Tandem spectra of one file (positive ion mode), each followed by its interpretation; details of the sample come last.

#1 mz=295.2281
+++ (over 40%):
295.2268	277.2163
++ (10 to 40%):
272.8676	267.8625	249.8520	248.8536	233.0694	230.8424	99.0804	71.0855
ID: Low-mass fragments fit 99.0804 C6H11O+, 71.0855 C5H11+. Energy setting: 20.

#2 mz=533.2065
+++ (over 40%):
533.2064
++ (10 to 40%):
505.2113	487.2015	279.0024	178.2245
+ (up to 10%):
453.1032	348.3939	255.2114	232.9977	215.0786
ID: Precursor loses CO to 505.2113, CH2O2 to 487.2015. Energy setting: 15.

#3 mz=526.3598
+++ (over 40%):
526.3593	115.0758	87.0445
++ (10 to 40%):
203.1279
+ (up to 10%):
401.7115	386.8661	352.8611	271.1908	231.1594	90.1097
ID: Low-mass fragments fit 115.0758 C6H11O2+, 87.0445 C4H7O2+. Ranked ion formulas (unconfirmed): C25H52NO10+ (58% of fragment height). Energy setting: 15.

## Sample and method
Source given for the study: Homo sapiens
Study: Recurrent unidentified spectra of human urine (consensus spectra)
